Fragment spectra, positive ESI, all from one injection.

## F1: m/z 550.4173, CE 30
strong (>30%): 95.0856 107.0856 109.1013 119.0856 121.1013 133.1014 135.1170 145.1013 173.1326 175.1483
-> Low-mass fragments fit 173.1326 C13H17+, 145.1013 C11H13+, 135.1170 C10H15+, 133.1014 C10H13+, 121.1013 C9H13+, 119.0856 C9H11+, 109.1013 C8H13+, 107.0856 C8H11+, 95.0856 C7H11+. RT = 5.5 min

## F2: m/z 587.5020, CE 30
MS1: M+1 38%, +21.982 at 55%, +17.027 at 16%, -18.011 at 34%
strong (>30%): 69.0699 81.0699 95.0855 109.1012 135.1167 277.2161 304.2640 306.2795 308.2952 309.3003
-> Ion formula C38H67O4+; adduct and structure open. Class: Glycerolipids. A better scan would help confirm this. (p = 0.95). RT = 5.4 min.
Peak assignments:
69.0699 C5H9+
81.0699 C6H9+
95.0855 C7H11+
109.1012 C8H13+
135.1167 C10H15+
277.2161 C18H29O2+

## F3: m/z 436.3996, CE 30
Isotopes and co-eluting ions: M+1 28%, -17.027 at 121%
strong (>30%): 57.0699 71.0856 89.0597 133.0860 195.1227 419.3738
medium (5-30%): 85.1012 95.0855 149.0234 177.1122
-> Tentatively 2-[2-[2-(2-hexadecoxyethoxy)ethoxy]ethoxy]ethanol, CCCCCCCCCCCCCCCCOCCOCCOCCOCCO or a related isomer (C24H50O5, [M+NH4]+). Class: Organooxygen compounds. (p = 0.52). RT = 5.4 min.
Peak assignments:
57.0699 C4H9+
71.0856 C5H11+
85.1012 C6H13+
95.0855 C7H11+
195.1227 C8H19O5+
419.3738 C24H51O5+ loss of NH3
Structure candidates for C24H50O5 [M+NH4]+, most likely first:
2-[2-[2-(2-hexadecoxyethoxy)ethoxy]ethoxy]ethanol, CCCCCCCCCCCCCCCCOCCOCCOCCOCCO, p=0.43
none of these, p=0.57

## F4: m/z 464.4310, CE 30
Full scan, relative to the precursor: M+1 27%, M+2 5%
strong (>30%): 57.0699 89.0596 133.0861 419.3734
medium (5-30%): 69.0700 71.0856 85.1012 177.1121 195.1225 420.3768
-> Ion C26H58NO5+, likely [M+NH4]+ of C26H54O5; structure open. Class: Organooxygen compounds. (p = 0.77). RT = 5.4 min.
Peak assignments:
57.0699 C4H9+
69.0700 C5H9+
71.0856 C5H11+
85.1012 C6H13+
195.1225 C8H19O5+
419.3734 C24H51O5+ loss of C2H7N
Structure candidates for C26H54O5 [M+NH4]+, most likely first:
2-[2-[2-(2-octadecoxyethoxy)ethoxy]ethoxy]ethanol, CCCCCCCCCCCCCCCCCCOCCOCCOCCOCCO, p=0.44
none of these, p=0.56

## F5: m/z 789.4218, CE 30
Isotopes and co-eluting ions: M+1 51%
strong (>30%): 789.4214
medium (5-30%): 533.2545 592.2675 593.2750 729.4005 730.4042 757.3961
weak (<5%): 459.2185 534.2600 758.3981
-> Mass differences fit CH4O to 757.3961, C2H4O2 to 729.4005. RT = 5.3 min

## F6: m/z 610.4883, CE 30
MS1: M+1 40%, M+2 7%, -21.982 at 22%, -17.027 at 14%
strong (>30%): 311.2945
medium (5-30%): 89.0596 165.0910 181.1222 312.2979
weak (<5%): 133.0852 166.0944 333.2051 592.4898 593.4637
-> Tentatively CCCCCCCCCCCCCCCCCC(=O)OCCOCCOCCOCCOCCOCCOCCO or a related isomer (C32H64O9, [M+NH4]+). Class: Fatty Acyls. (p = 0.54). RT = 5.3 min.
Peak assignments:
165.0910 C10H13O2+
181.1222 C11H17O2+
311.2945 C20H39O2+
Structure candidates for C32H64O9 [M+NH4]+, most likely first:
CCCCCCCCCCCCCCCCCC(=O)OCCOCCOCCOCCOCCOCCOCCO, p=0.54
none of these, p=0.46

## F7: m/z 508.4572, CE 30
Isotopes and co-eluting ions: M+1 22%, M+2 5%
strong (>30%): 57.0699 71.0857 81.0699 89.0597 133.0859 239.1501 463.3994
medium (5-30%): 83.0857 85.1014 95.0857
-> Ion formula probably C28H62NO6+. This spectrum alone may not be enough to confirm it. (p = 0.83). RT = 5.4 min.
Peak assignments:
57.0699 C4H9+
71.0857 C5H11+
81.0699 C6H9+
83.0857 C6H11+
85.1014 C6H13+
95.0857 C7H11+
463.3994 C26H55O6+ loss of C2H7N
Structure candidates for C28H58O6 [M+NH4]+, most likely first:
2-[2-[2-[2-(2-octadecoxyethoxy)ethoxy]ethoxy]ethoxy]ethanol, CCCCCCCCCCCCCCCCCCOCCOCCOCCOCCOCCO, p=0.32
none of these, p=0.68

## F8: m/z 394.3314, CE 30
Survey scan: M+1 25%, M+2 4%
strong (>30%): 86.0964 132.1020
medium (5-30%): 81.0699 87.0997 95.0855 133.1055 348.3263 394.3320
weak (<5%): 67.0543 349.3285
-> A weak lead: FA 18:2 amide of leucine, C24H43NO3, [M+H]+. (p = 0.65). RT = 5.3 min.
Peak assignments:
67.0543 C5H7+
81.0699 C6H9+
86.0964 C5H12N+
95.0855 C7H11+
132.1020 C6H14NO2+
348.3263 C23H42NO+ loss of CH2O2
394.3320 precursor

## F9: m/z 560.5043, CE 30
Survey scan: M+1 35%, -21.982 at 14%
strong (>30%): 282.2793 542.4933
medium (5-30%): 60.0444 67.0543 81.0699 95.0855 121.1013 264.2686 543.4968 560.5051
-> Ion formula probably C36H66NO3+. (p = 0.80). RT = 5.4 min.
Peak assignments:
60.0444 C2H6NO+
67.0543 C5H7+
81.0699 C6H9+
95.0855 C7H11+
121.1013 C9H13+
264.2686 C18H34N+
282.2793 C18H36NO+
542.4933 C36H64NO2+ loss of H2O
560.5051 precursor

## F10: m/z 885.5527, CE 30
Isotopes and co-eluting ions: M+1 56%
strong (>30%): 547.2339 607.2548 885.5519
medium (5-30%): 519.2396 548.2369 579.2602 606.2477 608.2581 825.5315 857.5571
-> Ion C55H73N4O6+, likely [M+H]+ of C55H72N4O6; structure open. Class: Tetrapyrroles and derivatives. (p = 0.88). RT = 5.5 min.
Peak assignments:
519.2396 C32H31N4O3+
547.2339 C33H31N4O4+
579.2602 C34H35N4O5+
606.2477 C35H34N4O6+•
607.2548 C35H35N4O6+
825.5315 C53H69N4O4+ loss of C2H4O2
857.5571 C54H73N4O5+ loss of CO
885.5519 precursor
Structure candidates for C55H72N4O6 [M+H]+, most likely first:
C=CC1=C(C)C2=NC1=CC1=NC(=C(CC)C1=CO)C=c1[nH]c3c(c1C)C(=O)C(C(=O)OC)C=3C1=NC(=C2)C(C)C1CCC(=O)OCC=C(C)CCCC(C)CCCC(C)CCCC(C)C, p=0.30
C=CC1=C(C)C2=NC1=CC1=NC(=CC3=NC4=C(C5=NC(=C2)C(C)C5CCC(=O)OCC=C(C)CCCC(C)CCCC(C)CCCC(C)C)C(O)(C(=O)OC)C(=O)C4=C3C)C(CC)=C1C, p=0.07
C=CC1=C2C=C3N=C(C=c4[nH]c5c(c4C)C(=O)C(C(=O)OC)C=5C4=NC(=CC(=N2)C1=CO)C(C)C4CCC(=O)OCC=C(C)CCCC(C)CCCC(C)CCCC(C)C)C(CC)=C3C, p=0.04
none of these, p=0.59

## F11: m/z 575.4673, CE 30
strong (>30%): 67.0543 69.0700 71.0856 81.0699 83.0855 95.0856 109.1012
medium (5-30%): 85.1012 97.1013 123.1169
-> Ion formula probably C36H63O5+. The spectrum may be mixed. RT = 5.4 min.
Peak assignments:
67.0543 C5H7+
69.0700 C5H9+
71.0856 C5H11+
81.0699 C6H9+
83.0855 C6H11+
85.1012 C6H13+
95.0856 C7H11+
97.1013 C7H13+
109.1012 C8H13+
123.1169 C9H15+

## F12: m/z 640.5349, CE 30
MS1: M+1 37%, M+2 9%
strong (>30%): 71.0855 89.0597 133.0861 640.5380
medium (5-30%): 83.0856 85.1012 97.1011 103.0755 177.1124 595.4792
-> Tentatively CCCCCCCCCCCCCCCCCCOCCOCCOCCOCCOCCOCCOCCOCCO or a related isomer (C34H70O9, [M+NH4]+). Class: Organooxygen compounds. (p = 0.58). RT = 5.3 min.
Peak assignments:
71.0855 C5H11+
83.0856 C6H11+
85.1012 C6H13+
97.1011 C7H13+
103.0755 C5H11O2+
595.4792 C32H67O9+ loss of C2H7N
640.5380 precursor
Structure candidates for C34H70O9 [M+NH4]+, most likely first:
CCCCCCCCCCCCCCCCCCOCCOCCOCCOCCOCCOCCOCCOCCO, p=0.58
none of these, p=0.42

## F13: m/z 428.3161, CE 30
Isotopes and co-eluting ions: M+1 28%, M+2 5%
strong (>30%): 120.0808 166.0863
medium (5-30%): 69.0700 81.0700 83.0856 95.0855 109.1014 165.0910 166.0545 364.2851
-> Ion formula probably C27H42NO3+. This spectrum alone may not be enough to confirm it. (p = 0.66). RT = 5.5 min.
Peak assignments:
69.0700 C5H9+
81.0700 C6H9+
83.0856 C6H11+
95.0855 C7H11+
109.1014 C8H13+
120.0808 C8H10N+
165.0910 C10H13O2+
166.0863 C9H12NO2+
364.2851 C22H38NO3+ loss of C5H4

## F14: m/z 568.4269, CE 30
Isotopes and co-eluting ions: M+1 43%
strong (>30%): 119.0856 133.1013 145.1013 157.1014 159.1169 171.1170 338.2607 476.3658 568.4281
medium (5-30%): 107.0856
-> Low-mass fragments fit 171.1170 C13H15+, 159.1169 C12H15+, 157.1014 C12H13+, 145.1013 C11H13+, 133.1013 C10H13+, 119.0856 C9H11+, 107.0856 C8H11+. Formula candidates: C36H59NO2P+ (100% of fragment height). RT = 5.4 min

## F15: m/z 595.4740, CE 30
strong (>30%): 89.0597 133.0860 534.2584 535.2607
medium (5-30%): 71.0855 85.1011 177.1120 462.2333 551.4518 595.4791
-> Low-mass fragments fit 133.0860 C6H13O3+, 89.0597 C4H9O2+, 85.1011 C6H13+, 71.0855 C5H11+. Often a marker: 133.0860 (polyethylene glycol unit), 89.0597 (polyethylene glycol unit); isomers are possible. The spectrum may be mixed. RT = 5.3 min

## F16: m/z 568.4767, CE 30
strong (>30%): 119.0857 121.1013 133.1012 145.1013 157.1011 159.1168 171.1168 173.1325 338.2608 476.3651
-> Low-mass fragments fit 173.1325 C13H17+, 171.1168 C13H15+, 159.1168 C12H15+, 157.1011 C12H13+, 145.1013 C11H13+, 133.1012 C10H13+, 121.1013 C9H13+, 119.0857 C9H11+. The spectrum may be mixed. RT = 5.3 min

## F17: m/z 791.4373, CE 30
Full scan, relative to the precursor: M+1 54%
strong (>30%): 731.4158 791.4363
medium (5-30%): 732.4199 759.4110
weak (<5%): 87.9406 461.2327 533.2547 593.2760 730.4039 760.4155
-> Mass differences fit CH4O to 759.4110, C2H4O2 to 731.4158. RT = 5.4 min

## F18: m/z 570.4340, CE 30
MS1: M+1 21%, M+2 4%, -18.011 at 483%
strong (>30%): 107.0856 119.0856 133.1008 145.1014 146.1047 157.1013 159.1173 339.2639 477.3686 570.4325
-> Low-mass fragments fit 159.1173 C12H15+, 157.1013 C12H13+, 145.1014 C11H13+, 133.1008 C10H13+, 119.0856 C9H11+, 107.0856 C8H11+. RT = 5.3 min

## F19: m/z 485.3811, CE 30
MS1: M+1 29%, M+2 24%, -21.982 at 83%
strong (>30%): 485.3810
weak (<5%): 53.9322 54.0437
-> Ion formula C26H54NaO6+; adduct and structure open. Another ion of the same compound would help confirm this. RT = 5.3 min

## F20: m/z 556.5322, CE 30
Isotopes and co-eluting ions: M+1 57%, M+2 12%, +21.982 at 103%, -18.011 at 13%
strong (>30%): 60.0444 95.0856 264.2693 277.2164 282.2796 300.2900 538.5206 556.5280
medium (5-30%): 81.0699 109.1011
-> A weak lead: Cer 34:0;O3, C34H69NO4, [M+H]+. (p = 0.67). RT = 5.5 min.
Peak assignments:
60.0444 C2H6NO+
81.0699 C6H9+
95.0856 C7H11+
109.1011 C8H13+
264.2693 C18H34N+
277.2164 C18H29O2+
282.2796 C18H36NO+
300.2900 C18H38NO2+
538.5206 C34H68NO3+ loss of H2O
556.5280 precursor

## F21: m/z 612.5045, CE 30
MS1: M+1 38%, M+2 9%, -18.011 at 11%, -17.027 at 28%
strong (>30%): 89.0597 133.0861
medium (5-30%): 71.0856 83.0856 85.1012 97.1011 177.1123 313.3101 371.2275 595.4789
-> Tentatively CCCCCCCCCCCCCCCCOCCOCCOCCOCCOCCOCCOCCOCCO or a related isomer (C32H66O9, [M+NH4]+). Class: Organooxygen compounds. (p = 0.53). RT = 5.3 min.
Peak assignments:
71.0856 C5H11+
83.0856 C6H11+
85.1012 C6H13+
97.1011 C7H13+
313.3101 C20H41O2+
371.2275 C16H35O9+
595.4789 C32H67O9+ loss of NH3
Structure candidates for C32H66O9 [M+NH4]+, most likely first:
CCCCCCCCCCCCCCCCOCCOCCOCCOCCOCCOCCOCCOCCO, p=0.53
none of these, p=0.47

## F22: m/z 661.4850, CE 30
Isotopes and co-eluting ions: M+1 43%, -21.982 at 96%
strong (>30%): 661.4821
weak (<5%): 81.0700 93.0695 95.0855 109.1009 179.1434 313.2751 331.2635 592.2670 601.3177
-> Low-mass fragments fit 109.1009 C8H13+, 95.0855 C7H11+, 93.0695 C7H9+, 81.0700 C6H9+. Formula candidates: C34H70NaO10+ (82% of fragment height). RT = 5.3 min

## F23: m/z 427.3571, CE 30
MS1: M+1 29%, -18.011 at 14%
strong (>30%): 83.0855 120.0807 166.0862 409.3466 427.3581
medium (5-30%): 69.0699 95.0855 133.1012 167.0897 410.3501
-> Mass differences fit H2O to 409.3466. Low-mass fragments fit 133.1012 C10H13+, 120.0807 C8H10N+, 95.0855 C7H11+, 83.0855 C6H11+, 69.0699 C5H9+. Often a marker: 120.0807 (phenylalanine immonium); isomers are possible. RT = 5.3 min

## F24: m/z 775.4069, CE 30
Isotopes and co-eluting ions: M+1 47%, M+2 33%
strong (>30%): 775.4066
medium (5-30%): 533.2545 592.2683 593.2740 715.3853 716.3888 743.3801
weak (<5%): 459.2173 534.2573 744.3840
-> Mass differences fit CH4O to 743.3801, C2H4O2 to 715.3853. RT = 5.3 min

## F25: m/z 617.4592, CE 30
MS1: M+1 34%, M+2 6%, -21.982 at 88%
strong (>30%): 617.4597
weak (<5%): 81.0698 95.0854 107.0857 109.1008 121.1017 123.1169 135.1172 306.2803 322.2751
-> Ion C32H66NaO9+, likely [M+Na]+ of C32H66O9; structure open. Class: Organooxygen compounds. Another ion of the same compound would help confirm this. (p = 0.89). RT = 5.3 min.
Peak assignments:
81.0698 C6H9+
95.0854 C7H11+
107.0857 C8H11+
109.1008 C8H13+
121.1017 C9H13+
123.1169 C9H15+
135.1172 C10H15+
617.4597 precursor

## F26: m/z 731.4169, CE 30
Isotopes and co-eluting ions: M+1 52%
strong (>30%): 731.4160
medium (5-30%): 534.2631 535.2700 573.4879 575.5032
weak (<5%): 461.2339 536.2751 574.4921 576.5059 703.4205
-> Mass differences fit CO to 703.4205. RT = 5.5 min

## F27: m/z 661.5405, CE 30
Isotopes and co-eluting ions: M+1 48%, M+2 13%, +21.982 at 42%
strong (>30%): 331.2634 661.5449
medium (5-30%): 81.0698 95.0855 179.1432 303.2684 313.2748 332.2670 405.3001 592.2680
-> Formula candidates: C41H73O6+ (86% of fragment height). The first would be C41H72O6 as [M+H]+. Under C41H73O6+: main product ions: 405.3001 C25H41O4+, 331.2634 C22H35O2+, 313.2748 C19H37O3+, 303.2684 C21H35O+, 179.1432 C12H19O+, 95.0855 C7H11+, 81.0698 C6H9+. RT = 5.5 min

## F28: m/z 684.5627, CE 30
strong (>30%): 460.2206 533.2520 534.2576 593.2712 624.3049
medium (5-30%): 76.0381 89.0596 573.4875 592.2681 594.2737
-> Ion formula C36H78NO10+; adduct and structure open. A better scan would help confirm this. The spectrum may be mixed. RT = 5.3 min

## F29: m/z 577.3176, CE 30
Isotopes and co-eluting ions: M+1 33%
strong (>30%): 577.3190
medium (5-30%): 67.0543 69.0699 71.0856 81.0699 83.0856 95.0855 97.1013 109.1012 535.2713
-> Mass differences fit C3H6 to 535.2713. Low-mass fragments fit 109.1012 C8H13+, 97.1013 C7H13+, 95.0855 C7H11+, 83.0856 C6H11+, 81.0699 C6H9+, 71.0856 C5H11+, 69.0699 C5H9+, 67.0543 C5H7+. Formula candidates: C26H50NaO12+ (87% of fragment height); C35H45O7+ (82% of fragment height). RT = 5.5 min

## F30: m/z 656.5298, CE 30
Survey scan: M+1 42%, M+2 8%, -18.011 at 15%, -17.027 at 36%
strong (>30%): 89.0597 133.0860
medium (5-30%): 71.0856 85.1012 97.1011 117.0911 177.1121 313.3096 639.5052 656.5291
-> Tentatively CCCCCCCCCCCCCCCCOCCOCCOCCOCCOCCOCCOCCOCCOCCO or a related isomer (C34H70O10, [M+NH4]+). Class: Organooxygen compounds. (p = 0.66). RT = 5.3 min.
Peak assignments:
71.0856 C5H11+
85.1012 C6H13+
97.1011 C7H13+
117.0911 C6H13O2+
313.3096 C20H41O2+
639.5052 C34H71O10+ loss of NH3
656.5291 precursor
Structure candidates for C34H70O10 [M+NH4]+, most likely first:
CCCCCCCCCCCCCCCCOCCOCCOCCOCCOCCOCCOCCOCCOCCO, p=0.66
none of these, p=0.34

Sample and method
Organism or sample type: Medicago sativa (alfalfa silage)
MS platform: Thermo Orbitrap Exploris 120
Study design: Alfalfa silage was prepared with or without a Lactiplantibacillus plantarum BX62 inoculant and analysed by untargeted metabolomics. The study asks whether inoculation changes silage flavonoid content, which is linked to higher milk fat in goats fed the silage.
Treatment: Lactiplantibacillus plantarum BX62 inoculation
Material: alfalfa silage
Method: positive mode
Run details: sample source: BX62 Silage; factor: BX62 inoculation
Project: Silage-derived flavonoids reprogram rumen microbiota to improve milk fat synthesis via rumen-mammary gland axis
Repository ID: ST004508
